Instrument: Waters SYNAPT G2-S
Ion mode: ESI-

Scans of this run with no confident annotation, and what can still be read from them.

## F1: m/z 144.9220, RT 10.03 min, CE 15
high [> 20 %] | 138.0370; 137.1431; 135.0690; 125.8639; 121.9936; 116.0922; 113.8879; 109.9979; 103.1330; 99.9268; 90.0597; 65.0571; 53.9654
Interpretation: Reads as inorganic or metal-containing ion. This scan alone may not settle the call. (p = 0.68)

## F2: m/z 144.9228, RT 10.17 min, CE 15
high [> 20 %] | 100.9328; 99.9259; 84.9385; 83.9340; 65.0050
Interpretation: Reads as inorganic or metal-containing ion. This scan alone may not settle the call. (p = 0.78)

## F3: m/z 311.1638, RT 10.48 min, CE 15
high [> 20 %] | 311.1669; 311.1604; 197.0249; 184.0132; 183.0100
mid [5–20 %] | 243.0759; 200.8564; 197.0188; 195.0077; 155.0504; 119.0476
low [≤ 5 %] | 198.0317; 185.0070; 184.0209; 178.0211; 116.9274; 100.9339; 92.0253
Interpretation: Candidate ion formulas, none certain: C20H23O3- (34% of fragment height). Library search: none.

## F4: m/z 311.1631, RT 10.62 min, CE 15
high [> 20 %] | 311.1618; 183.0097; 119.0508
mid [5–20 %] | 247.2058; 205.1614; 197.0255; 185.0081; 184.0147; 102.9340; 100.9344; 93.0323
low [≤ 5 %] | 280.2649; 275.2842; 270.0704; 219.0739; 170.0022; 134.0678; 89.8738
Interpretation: Candidate ion formulas, none certain: C20H23O3- (45% of fragment height). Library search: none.

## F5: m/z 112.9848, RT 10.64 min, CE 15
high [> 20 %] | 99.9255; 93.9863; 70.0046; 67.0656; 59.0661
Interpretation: Best ion formula, uncertain: C2F3O2-. This scan alone may not settle the call. Much of the strong signal is not assigned to this ion.

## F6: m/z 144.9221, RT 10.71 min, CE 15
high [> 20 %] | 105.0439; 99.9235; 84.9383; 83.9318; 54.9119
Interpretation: Reads as metal adduct ion. This scan alone may not settle the call. (p = 0.71)

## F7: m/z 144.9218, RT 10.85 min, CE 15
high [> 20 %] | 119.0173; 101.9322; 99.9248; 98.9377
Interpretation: Reads as inorganic or metal-containing ion. This scan alone may not settle the call. (p = 0.75)

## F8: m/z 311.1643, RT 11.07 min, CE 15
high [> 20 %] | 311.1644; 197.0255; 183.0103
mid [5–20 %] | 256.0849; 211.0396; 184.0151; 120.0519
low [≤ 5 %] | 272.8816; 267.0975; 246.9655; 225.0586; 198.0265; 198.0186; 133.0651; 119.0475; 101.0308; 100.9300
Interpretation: Candidate ion formulas, none certain: C20H23O3- (48% of fragment height). The first would be C20H24O3 as [M-H]-. Under C20H23O3-: main product ions: 211.0396 C13H7O3-, 133.0651 C9H9O-. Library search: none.

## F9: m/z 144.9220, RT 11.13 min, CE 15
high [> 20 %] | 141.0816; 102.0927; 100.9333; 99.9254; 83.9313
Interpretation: Reads as inorganic or metal-containing ion. This scan alone may not settle the call. (p = 0.78)

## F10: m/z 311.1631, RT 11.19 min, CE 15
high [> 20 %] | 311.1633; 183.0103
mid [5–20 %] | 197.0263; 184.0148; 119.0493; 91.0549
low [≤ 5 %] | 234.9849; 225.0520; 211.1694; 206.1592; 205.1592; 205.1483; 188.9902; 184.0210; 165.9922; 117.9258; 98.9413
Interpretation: Candidate ion formulas, none certain: C20H23O3- (49% of fragment height). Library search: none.

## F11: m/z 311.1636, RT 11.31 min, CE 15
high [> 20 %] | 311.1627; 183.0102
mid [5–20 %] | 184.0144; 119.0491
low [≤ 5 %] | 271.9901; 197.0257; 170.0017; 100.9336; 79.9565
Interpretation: Candidate ion formulas, none certain: C20H23O3- (45% of fragment height). The first would be C20H24O3 as [M-H]-. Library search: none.

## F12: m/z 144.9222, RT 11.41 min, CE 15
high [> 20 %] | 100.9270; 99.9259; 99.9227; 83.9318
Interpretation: Reads as inorganic or metal-containing ion. (p = 0.80)

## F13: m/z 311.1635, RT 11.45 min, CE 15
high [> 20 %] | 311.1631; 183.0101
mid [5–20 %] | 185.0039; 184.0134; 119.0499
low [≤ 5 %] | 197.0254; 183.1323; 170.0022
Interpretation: Candidate ion formulas, none certain: C20H23O3- (55% of fragment height). The first would be C20H24O3 as [M-H]-. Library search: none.

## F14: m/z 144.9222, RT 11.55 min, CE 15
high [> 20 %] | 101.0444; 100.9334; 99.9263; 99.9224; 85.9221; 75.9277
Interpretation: Reads as metal adduct ion. This scan alone may not settle the call. (p = 0.71)

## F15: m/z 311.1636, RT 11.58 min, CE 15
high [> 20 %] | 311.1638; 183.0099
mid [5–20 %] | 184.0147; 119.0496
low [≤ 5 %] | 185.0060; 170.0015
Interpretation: Candidate ion formulas, none certain: C20H23O3- (51% of fragment height). The first would be C20H24O3 as [M-H]-. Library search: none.

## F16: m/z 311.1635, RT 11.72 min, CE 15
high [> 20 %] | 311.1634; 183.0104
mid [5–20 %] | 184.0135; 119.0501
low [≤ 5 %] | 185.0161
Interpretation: Candidate ion formulas, none certain: C20H23O3- (47% of fragment height). The first would be C20H24O3 as [M-H]-. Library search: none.

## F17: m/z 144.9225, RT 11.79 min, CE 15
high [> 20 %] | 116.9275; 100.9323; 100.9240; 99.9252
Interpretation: Reads as inorganic or metal-containing ion. (p = 0.80)

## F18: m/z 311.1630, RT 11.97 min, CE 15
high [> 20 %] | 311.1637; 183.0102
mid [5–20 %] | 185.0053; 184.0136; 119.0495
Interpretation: Candidate ion formulas, none certain: C20H23O3- (39% of fragment height). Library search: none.

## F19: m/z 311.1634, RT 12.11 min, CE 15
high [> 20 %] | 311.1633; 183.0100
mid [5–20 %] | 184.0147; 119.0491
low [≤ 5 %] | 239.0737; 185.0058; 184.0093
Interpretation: Candidate ion formulas, none certain: C20H23O3- (42% of fragment height). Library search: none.

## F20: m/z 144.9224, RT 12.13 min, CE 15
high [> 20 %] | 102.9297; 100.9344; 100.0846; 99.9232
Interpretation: Reads as inorganic or metal-containing ion. This scan alone may not settle the call. (p = 0.78)

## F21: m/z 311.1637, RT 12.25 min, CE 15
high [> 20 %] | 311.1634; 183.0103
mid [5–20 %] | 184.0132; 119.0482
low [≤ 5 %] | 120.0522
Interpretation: Candidate ion formulas, none certain: C20H23O3- (42% of fragment height). The first would be C20H24O3 as [M-H]-. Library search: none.

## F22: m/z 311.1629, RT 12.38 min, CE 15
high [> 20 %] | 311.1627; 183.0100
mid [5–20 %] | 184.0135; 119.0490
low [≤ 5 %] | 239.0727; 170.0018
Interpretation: Candidate ion formulas, none certain: C20H23O3- (53% of fragment height). The first would be C20H24O3 as [M-H]-. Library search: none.

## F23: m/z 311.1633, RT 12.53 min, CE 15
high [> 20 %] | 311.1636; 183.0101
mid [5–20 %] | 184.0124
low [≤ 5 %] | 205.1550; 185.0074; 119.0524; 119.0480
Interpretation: Best ion formula, uncertain: C20H23O3-. This scan alone may not settle the call. (p = 0.79)

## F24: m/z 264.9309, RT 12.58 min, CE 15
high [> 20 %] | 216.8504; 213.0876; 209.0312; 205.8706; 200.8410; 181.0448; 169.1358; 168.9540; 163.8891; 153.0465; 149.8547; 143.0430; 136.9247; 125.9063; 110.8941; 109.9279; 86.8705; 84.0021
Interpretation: Formula: undetermined. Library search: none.

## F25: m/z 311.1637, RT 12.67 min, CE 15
high [> 20 %] | 311.1631 [C20H23O3- precursor]; 183.0102
mid [5–20 %] | 211.0422; 198.0368; 184.0145; 119.0497 [C8H7O-]
low [≤ 5 %] | 263.2357; 253.0874 [C16H13O3-]; 185.0060; 107.9873
Interpretation: Best ion formula, uncertain: C20H23O3-. This scan alone may not settle the call. (p = 0.79)
